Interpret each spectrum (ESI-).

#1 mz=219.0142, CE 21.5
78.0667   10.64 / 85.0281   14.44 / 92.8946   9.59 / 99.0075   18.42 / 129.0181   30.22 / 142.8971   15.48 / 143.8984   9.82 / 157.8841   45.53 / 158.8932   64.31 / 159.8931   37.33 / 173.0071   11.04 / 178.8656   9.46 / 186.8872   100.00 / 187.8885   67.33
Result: Reads as inorganic or metal-containing ion. The spectrum may be mixed. It comes off at 11.6 min.

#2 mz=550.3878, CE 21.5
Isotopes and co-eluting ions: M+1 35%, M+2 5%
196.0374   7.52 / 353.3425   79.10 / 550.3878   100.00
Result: Tentatively the lipid LPE 23:0 (C28H58NO7P, [M-H]-). It comes off at 10.4 min.
Annotated peaks: 196.0374: C5H11NO5P- | 353.3425: C23H45O2- (C5H12NO5P lost) | 550.3878: C28H57NO7P- (precursor)

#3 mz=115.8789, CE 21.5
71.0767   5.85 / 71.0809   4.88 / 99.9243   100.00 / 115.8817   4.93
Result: Reads as inorganic or metal-containing ion. This scan alone may not settle the call. The spectrum may be mixed. It comes off at 10.3 min.

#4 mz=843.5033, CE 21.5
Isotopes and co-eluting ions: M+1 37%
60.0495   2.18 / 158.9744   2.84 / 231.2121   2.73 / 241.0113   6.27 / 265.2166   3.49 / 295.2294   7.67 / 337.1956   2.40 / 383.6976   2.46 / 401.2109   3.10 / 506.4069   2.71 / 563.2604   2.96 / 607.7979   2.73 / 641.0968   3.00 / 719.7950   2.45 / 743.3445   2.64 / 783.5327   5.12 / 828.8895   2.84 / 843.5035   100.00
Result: Ion formula probably C44H76O13P-. It comes off at 10.6 min.

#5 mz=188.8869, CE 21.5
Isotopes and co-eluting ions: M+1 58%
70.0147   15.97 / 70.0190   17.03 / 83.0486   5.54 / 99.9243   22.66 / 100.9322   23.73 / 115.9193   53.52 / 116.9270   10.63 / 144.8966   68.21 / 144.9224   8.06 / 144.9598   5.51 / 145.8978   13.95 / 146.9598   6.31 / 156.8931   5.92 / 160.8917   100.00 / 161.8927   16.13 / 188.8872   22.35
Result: Reads as inorganic or metal-containing ion. It comes off at 10.4 min.

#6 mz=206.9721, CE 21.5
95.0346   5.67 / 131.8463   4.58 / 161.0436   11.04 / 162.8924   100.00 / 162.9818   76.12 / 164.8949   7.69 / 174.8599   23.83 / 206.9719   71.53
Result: Reads as inorganic or metal-containing ion. The spectrum may be mixed. It comes off at 10.9 min.

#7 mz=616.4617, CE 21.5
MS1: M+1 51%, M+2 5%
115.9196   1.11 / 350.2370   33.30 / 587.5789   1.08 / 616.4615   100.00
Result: Tentative formulas, best first: C34H66NO6S- (46% of fragment height). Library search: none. It comes off at 10.6 min.

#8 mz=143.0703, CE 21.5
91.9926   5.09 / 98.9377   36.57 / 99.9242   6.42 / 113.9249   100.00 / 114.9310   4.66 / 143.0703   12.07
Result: Reads as inorganic or metal-containing ion. The spectrum may be mixed. It comes off at 10.7 min.

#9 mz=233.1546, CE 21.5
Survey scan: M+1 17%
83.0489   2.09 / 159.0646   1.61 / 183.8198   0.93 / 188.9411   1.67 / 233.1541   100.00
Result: Ion formula probably C15H21O2-. This ion alone may not settle the call. It comes off at 11.6 min.

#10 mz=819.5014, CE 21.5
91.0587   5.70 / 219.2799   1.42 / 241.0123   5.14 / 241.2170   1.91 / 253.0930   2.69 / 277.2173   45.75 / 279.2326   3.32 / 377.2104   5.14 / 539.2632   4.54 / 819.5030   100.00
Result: Tentatively the lipid PI 33:2 (C42H77O13P, [M-H]-). The spectrum may be mixed. It comes off at 11.6 min.
Annotated peaks: 241.0123: C6H10O8P- | 241.2170: C15H29O2- | 253.0930: C9H17O8- | 277.2173: C18H29O2- | 279.2326: C18H31O2- | 377.2104: C18H34O6P- | 539.2632: C24H44O11P- | 819.5030: C42H76O13P- (precursor)

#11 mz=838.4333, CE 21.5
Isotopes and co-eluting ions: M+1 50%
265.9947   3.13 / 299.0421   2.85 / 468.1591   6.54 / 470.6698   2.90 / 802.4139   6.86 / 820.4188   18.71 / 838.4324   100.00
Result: Reads as salt cluster ion (H5O3Cl13Na11K2-). It comes off at 10.4 min.

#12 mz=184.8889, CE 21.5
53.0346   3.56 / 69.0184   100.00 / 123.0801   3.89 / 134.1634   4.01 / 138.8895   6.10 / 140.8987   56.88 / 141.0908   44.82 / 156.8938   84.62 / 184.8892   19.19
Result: Neutral losses: CO to 156.8938, CO2 to 140.8987. No formula scored well. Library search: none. The spectrum may be mixed. It comes off at 10.4 min.

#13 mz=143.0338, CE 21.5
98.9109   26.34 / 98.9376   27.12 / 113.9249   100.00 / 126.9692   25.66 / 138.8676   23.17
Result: Reads as inorganic or metal-containing ion. This scan alone may not settle the call. The spectrum may be mixed. It comes off at 11.3 min.

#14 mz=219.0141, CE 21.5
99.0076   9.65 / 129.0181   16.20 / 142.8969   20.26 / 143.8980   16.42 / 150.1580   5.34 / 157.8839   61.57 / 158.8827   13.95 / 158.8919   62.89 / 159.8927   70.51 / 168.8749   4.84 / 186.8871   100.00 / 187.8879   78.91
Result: Reads as inorganic or metal-containing ion. The spectrum may be mixed. It comes off at 10.4 min.

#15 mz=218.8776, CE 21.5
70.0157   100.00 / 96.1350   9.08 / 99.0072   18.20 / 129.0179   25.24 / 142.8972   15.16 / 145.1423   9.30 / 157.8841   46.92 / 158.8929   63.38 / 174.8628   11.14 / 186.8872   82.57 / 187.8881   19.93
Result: Reads as inorganic or metal-containing ion. It comes off at 10.9 min.

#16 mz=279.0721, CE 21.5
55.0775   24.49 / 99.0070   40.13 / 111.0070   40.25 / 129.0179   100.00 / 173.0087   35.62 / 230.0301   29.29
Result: Ion formula probably C10H15O9-. This scan alone may not settle the call. It comes off at 11.0 min.

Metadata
Species: Solanum lycopersicum
Mass spectrometer: Thermo Q Exactive Plus Orbitrap
Sample: treatment: hypoxia (48 h waterlogging); extract: isopropanol/chloroform/methanol lipid extraction; strain: Moneymaker; material: roots; method: C30 reversed phase, negative mode; chromatography: Reversed phase; Thermo Accucore C30 (150 x 2.1mm,2.6um)
Study: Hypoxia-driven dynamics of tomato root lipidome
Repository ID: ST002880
